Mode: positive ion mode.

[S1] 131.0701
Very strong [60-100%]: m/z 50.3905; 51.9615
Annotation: Tentative composition C6H11O3+. This scan alone may not settle the call. Some main peaks are unassigned, so the spectrum may be mixed. It comes off at 140 s. Collision energy 30.

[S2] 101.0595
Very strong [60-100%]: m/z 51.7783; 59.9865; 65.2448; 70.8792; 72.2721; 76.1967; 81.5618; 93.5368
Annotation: Tentative composition C5H9O2+. Another ion of the same compound would help confirm this. Some main peaks are unassigned, so the spectrum may be mixed. The spectrum may be mixed. It comes off at 140 s. Collision energy 30.

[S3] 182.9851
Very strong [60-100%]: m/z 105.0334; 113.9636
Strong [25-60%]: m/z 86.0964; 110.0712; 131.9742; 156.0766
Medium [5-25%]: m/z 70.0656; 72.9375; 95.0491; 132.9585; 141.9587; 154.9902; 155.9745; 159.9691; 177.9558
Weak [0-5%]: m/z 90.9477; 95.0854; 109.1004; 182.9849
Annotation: Likely inorganic or metal-containing ion. The spectrum may be mixed. It comes off at 140 s. Collision energy 30.

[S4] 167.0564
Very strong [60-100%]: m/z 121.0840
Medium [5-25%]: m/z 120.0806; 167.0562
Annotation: Composition C6H7N4O2+; not identified further. This scan alone may not settle the call. Some main peaks are unassigned, so the spectrum may be mixed. The spectrum may be mixed. It comes off at 141 s. Collision energy 30.

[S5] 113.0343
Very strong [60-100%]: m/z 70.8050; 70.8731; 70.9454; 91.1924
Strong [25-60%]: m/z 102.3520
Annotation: Tentative composition C4H5N2O2+. This scan alone may not settle the call. Some main peaks are unassigned, so the spectrum may be mixed. The spectrum may be mixed. It comes off at 141 s. Collision energy 30.

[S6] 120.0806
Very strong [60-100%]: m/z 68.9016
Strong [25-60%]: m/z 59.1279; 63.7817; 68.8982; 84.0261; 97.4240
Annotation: Tentative composition C8H10N+. Possibly formed in the source. Some main peaks are unassigned, so the spectrum may be mixed. It comes off at 142 s. Collision energy 30.

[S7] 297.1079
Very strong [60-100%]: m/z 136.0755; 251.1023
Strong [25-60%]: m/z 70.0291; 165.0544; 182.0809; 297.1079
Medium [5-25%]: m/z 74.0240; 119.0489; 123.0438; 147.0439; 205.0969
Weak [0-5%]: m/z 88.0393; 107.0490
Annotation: [M+H]+ of C13H16N2O6; best candidate, uncertain: NC(CC(=O)NC(Cc1ccc(O)cc1)C(=O)O)C(=O)O. It comes off at 142 s. Collision energy 30.
Ranked candidates for C13H16N2O6 [M+H]+: NC(CC(=O)NC(Cc1ccc(O)cc1)C(=O)O)C(=O)O, p=0.62; Aspartyltyrosine, NC(CC(=O)O)C(=O)NC(Cc1ccc(O)cc1)C(=O)O, p=0.09; other, p=0.29
Assigned peaks: m/z 297.1079 precursor; m/z 251.1023 C12H15N2O4+ (loss of CH2O2); m/z 205.0969 C11H13N2O2+ (loss of C2H4O4); m/z 182.0809 C9H12NO3+ (loss of C4H5NO3); m/z 165.0544 C9H9O3+ (loss of C4H8N2O3); m/z 147.0439 C9H7O2+ (loss of C4H10N2O4); m/z 136.0755 C8H10NO+ (loss of C5H7NO5); m/z 123.0438 C7H7O2+ (loss of C6H10N2O4); m/z 119.0489 C8H7O+ (loss of C5H10N2O5); m/z 107.0490 C7H7O+ (loss of C6H10N2O5); m/z 88.0393 C3H6NO2+; m/z 74.0240 C2H4NO2+; m/z 70.0291 C3H4NO+

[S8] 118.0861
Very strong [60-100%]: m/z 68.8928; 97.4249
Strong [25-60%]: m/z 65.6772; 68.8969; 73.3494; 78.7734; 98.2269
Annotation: Tentative composition C5H12NO2+. Possibly formed in the source. Some main peaks are unassigned, so the spectrum may be mixed. It comes off at 142 s. Collision energy 30.

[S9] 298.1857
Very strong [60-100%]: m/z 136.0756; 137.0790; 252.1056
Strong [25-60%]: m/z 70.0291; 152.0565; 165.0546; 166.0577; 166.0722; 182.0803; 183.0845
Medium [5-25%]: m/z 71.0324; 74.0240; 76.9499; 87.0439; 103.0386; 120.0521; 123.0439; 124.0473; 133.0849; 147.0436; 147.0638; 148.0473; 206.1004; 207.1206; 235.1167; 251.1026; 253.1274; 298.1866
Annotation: Small ions: 166.0722 C6H8N5O+, 87.0439 C4H7O2+, 74.0240 C2H4NO2+, 70.0291 C3H4NO+. The spectrum may be mixed. It comes off at 142 s. Collision energy 30.

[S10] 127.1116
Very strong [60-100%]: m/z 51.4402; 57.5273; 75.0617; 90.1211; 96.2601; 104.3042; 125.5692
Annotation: Tentative composition C8H15O+. This scan alone may not settle the call. Some main peaks are unassigned, so the spectrum may be mixed. The spectrum may be mixed. It comes off at 142 s. Collision energy 30.

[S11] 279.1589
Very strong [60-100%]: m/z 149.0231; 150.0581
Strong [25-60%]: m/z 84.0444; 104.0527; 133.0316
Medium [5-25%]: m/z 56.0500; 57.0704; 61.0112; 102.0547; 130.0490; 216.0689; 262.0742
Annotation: Likely Dibutyl phthalate, CCCCOC(=O)c1ccccc1C(=O)OCCCC or a close isomer (C16H22O4, [M+H]+). Some main peaks are unassigned, so the spectrum may be mixed. The spectrum may be mixed. It comes off at 143 s. Collision energy 30.

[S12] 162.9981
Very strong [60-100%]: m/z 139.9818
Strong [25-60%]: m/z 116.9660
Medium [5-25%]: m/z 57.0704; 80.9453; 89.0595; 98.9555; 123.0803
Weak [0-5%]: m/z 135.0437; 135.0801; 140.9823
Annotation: Likely inorganic or metal-containing ion. The spectrum may be mixed. It comes off at 144 s. Collision energy 30.

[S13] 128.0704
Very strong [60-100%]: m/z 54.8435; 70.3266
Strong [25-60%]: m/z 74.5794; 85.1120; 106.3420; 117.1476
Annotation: Tentative composition C6H10NO2+. This scan alone may not settle the call. Some main peaks are unassigned, so the spectrum may be mixed. The spectrum may be mixed. It comes off at 145 s. Collision energy 30.

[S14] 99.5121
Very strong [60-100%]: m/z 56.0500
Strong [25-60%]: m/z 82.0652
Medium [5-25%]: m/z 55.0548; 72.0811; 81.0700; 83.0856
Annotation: No annotation. The spectrum may be mixed. It comes off at 145 s. Collision energy 30.

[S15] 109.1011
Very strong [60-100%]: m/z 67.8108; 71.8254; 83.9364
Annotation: Tentative composition C8H13+. Possibly formed in the source. Some main peaks are unassigned, so the spectrum may be mixed. It comes off at 145 s. Collision energy 30.

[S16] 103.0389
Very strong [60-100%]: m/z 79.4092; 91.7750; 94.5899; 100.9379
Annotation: Tentative composition C4H7O3+. This scan alone may not settle the call. Some main peaks are unassigned, so the spectrum may be mixed. The spectrum may be mixed. It comes off at 146 s. Collision energy 30.

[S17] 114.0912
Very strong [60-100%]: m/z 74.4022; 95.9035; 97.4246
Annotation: Tentative composition C6H12NO+. This scan alone may not settle the call. Some main peaks are unassigned, so the spectrum may be mixed. It comes off at 147 s. Collision energy 30.

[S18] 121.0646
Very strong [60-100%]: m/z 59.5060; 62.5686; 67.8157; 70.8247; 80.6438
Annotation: Tentative composition C8H9O+. Possibly formed in the source. Some main peaks are unassigned, so the spectrum may be mixed. The spectrum may be mixed. It comes off at 148 s. Collision energy 30.

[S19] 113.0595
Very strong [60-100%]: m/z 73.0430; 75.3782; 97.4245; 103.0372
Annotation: Tentative composition C6H9O2+. This scan alone may not settle the call. Some main peaks are unassigned, so the spectrum may be mixed. It comes off at 149 s. Collision energy 30.

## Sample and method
MS platform: Thermo Scientific Q Exactive Plus
MassIVE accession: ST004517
